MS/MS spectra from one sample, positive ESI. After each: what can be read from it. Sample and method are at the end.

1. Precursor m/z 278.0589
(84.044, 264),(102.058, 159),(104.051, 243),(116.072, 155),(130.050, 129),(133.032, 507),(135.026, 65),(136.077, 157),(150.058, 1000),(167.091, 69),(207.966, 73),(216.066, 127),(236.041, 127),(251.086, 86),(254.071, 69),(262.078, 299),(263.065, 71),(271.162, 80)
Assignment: Best ion formula, uncertain: C10H13N3NaO3S+. Another ion of the same compound would help confirm this. Eluted at 37 s.

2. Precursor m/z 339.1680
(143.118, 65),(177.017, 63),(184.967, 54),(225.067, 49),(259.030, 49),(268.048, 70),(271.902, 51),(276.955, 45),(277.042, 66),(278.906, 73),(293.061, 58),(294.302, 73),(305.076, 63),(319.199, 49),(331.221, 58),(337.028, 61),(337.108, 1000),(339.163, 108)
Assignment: Best ion formula, uncertain: C18H24N2NaO3+. Another ion of the same compound would help confirm this. Some main peaks are unassigned, so the spectrum may be mixed. Eluted at 125 s.

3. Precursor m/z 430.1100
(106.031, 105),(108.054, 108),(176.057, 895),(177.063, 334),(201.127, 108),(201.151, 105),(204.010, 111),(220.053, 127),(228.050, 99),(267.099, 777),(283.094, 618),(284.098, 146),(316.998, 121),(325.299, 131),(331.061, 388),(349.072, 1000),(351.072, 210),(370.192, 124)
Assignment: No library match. Candidate ion formulas, none certain: C17H24N3O6S2+, score 0.15. Eluted at 167 s.

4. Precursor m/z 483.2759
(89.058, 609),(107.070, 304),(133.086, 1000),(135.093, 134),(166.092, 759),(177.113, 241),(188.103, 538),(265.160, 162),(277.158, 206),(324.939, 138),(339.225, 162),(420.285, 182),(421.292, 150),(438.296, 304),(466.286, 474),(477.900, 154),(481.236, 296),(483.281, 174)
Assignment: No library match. No formula scored well. Small ions: 107.070 C4H11O3+. Eluted at 197 s.

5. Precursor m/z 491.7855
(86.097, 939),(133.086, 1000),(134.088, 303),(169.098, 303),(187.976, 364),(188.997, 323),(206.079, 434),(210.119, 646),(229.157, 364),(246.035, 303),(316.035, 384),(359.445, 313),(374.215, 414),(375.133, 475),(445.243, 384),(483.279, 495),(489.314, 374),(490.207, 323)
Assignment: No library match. No formula scored well. Small ions: 86.097 C5H12N+. Eluted at 197 s.

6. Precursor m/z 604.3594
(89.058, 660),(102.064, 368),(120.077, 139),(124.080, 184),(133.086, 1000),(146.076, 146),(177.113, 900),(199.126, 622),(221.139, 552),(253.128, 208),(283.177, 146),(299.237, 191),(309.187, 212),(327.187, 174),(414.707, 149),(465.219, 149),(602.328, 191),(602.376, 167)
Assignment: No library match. No formula scored well. Small ions: 133.086 C6H13O3+, 89.058 C4H9O2+. Eluted at 209 s.

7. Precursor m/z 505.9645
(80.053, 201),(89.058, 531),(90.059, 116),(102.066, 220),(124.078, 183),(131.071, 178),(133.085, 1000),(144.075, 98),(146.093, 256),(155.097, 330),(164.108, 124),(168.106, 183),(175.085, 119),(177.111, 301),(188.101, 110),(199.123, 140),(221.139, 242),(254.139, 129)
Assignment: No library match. No formula scored well. Small ions: 164.108 C10H14NO+. Eluted at 221 s.

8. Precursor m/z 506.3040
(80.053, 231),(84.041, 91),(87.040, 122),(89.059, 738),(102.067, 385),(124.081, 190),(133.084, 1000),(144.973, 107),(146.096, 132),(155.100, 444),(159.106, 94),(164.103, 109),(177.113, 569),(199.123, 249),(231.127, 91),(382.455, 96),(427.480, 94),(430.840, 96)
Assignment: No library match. No formula scored well. Small ions: 146.096 C10H12N+, 89.059 C4H9O2+. Eluted at 222 s.

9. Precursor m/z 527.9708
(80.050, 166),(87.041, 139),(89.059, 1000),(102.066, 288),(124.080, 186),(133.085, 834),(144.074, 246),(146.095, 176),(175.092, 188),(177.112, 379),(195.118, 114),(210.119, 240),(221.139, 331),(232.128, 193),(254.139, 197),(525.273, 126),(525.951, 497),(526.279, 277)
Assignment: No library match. No formula scored well. Small ions: 89.059 C4H9O2+, 80.050 C5H6N+. Eluted at 223 s.

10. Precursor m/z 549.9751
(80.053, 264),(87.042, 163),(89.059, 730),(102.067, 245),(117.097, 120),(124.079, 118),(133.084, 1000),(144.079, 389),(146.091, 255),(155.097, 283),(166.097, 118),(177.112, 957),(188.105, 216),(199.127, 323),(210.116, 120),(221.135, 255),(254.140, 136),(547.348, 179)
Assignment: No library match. No formula scored well. Small ions: 146.091 C5H12N3O2+, 89.059 C4H9O2+. Eluted at 225 s.

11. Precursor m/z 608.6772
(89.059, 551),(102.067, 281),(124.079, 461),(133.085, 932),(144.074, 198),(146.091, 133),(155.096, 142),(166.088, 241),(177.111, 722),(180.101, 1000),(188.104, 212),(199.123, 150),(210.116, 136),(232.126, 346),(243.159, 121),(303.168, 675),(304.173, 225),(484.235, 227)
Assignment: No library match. No formula scored well. Small ions: 146.091 C5H12N3O2+, 89.059 C4H9O2+. Eluted at 229 s.

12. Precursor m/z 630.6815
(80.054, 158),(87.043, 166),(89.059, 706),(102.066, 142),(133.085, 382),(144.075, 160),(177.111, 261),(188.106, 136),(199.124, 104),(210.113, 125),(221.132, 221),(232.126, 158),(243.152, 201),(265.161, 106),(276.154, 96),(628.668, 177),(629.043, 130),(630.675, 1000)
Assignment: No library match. No formula scored well. Small ions: 89.059 C4H9O2+, 87.043 C4H7O2+. Eluted at 231 s.

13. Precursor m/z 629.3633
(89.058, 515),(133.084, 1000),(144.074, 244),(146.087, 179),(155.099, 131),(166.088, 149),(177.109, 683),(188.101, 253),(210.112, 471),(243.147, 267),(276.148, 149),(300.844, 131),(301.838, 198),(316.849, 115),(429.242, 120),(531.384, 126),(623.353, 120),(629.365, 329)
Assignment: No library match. No formula scored well. Neutral losses: H3PO4 to 531.384. Small ions: 89.058 C4H9O2+. Eluted at 231 s.

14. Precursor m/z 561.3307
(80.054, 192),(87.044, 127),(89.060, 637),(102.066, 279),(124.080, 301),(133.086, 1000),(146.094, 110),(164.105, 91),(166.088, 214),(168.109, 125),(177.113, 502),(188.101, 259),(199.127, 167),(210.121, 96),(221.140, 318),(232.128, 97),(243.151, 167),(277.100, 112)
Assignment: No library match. No formula scored well. Small ions: 89.060 C4H9O2+, 87.044 C4H7O2+. Eluted at 239 s.

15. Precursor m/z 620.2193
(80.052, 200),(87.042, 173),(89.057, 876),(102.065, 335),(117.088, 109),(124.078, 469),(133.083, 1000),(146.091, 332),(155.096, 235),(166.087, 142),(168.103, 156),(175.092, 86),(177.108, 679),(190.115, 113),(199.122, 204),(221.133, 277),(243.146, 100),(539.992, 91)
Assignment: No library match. No formula scored well. Small ions: 168.103 C9H14NO2+, 102.065 C3H8N3O+. Eluted at 265 s.

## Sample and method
Organism or sample type: Homo sapiens
Instrument: impact
Study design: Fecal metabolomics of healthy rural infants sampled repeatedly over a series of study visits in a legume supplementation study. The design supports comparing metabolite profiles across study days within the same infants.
Extract: ethanol-water (9:1)
Method: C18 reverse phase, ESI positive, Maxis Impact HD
Time: day 2
Material: feces
Clinical group: healthy
Project: Malawi Legume Study
